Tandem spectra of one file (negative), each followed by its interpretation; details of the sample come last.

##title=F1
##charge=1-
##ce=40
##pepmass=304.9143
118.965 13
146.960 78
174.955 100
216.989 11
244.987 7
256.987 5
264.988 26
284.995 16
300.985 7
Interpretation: Likely inorganic or metal-containing ion. Confidence 0.80. The spectrum may be mixed. Observed at 6.9 min.

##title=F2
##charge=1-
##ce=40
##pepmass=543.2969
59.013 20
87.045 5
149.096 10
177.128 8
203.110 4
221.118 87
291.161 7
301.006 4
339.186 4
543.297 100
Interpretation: Not annotated. Observed at 7.0 min.

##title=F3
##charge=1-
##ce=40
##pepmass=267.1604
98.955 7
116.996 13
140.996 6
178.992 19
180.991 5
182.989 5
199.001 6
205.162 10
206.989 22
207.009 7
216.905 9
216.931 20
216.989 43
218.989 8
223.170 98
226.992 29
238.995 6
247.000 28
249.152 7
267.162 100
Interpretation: Ion formula probably C15H23O4-. The spectrum may be mixed. Observed at 6.9 min.

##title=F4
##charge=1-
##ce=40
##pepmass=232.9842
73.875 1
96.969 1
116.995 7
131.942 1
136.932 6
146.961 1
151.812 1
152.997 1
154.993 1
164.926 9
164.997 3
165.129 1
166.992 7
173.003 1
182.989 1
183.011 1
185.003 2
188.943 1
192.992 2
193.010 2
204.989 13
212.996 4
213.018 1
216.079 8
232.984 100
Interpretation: Ion formula probably C7F7O-. Observed at 6.9 min.

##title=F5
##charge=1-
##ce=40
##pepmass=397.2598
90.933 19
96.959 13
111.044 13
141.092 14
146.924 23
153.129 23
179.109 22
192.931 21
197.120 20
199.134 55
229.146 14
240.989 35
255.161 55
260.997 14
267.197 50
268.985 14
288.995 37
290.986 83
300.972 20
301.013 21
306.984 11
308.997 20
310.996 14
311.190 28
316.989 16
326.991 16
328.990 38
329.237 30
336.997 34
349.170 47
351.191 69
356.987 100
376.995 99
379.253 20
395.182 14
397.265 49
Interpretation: Unassigned. The spectrum may be mixed. Observed at 6.9 min.

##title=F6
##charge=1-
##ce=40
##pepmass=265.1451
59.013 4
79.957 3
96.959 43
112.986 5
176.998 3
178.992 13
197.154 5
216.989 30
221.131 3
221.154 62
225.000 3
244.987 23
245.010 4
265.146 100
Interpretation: Neutral losses: CO2 to 221.154. The spectrum may be mixed. Observed at 6.8 min.

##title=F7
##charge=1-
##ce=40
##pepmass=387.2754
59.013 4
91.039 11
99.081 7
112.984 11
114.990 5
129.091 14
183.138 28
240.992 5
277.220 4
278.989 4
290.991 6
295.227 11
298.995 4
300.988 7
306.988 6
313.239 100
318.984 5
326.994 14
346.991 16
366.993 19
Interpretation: Ion formula C21H39O6-; adduct and structure open. The spectrum may be mixed. Observed at 6.9 min.

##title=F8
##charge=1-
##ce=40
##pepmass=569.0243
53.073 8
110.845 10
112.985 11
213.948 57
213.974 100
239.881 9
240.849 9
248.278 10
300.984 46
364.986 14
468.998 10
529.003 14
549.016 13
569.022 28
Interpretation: Likely inorganic or metal-containing ion. Confidence 0.65. Observed at 6.9 min.

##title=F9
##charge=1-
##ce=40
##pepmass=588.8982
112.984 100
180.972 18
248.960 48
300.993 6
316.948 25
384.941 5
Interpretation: Likely inorganic or metal-containing ion. Confidence 0.80. Observed at 7.0 min.

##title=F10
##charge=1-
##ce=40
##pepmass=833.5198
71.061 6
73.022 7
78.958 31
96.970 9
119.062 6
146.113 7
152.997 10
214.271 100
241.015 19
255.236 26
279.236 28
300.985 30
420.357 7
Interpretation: Ion formula probably C43H78O13P-. A better scan would help confirm this. Some main peaks are unassigned, so the spectrum may be mixed. Observed at 7.1 min.

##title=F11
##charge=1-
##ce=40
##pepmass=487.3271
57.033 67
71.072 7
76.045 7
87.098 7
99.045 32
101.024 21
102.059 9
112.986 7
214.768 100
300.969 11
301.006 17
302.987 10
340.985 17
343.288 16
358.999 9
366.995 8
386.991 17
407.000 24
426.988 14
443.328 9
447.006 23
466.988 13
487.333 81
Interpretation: Unknown. The spectrum may be mixed. Observed at 7.1 min.

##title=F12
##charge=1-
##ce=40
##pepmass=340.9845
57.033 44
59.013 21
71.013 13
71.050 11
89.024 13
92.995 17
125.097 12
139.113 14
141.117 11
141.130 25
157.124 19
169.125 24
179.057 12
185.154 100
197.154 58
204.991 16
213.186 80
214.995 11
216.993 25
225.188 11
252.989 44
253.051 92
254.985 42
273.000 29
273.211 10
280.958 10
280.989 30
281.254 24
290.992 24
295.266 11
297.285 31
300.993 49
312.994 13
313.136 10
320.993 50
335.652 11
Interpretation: No annotation. The spectrum may be mixed. Observed at 7.0 min.

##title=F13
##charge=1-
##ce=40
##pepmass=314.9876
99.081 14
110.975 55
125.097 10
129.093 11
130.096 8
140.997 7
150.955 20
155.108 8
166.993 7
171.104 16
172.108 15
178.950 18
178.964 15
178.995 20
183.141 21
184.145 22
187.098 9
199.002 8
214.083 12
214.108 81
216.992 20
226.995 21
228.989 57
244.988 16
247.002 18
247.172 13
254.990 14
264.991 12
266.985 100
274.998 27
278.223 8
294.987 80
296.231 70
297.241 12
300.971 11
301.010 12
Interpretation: Ion formula probably C9H3F7NaO3-. Another ion of the same compound would help confirm this. The spectrum may be mixed. Observed at 6.9 min.

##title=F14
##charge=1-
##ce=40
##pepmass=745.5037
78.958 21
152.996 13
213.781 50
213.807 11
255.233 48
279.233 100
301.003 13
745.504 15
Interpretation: Ion formula C40H74O10P-; adduct and structure open. A better scan would help confirm this. Observed at 7.0 min.

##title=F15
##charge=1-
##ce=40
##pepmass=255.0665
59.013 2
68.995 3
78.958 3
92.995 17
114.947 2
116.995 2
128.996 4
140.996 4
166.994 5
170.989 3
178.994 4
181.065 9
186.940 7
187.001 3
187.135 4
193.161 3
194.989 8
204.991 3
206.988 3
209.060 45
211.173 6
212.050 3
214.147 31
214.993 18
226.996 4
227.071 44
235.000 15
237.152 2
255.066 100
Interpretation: Neutral losses: CH2O2 to 209.060. The spectrum may be mixed. Observed at 6.8 min.

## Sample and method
Organism: Triticum aestivum
Acquired on: Thermo Q Exactive HF-X Orbitrap
Extract: 80% methanol
Strain: Zhoumai 22
Method: negative polarity, C18
Material: grain
This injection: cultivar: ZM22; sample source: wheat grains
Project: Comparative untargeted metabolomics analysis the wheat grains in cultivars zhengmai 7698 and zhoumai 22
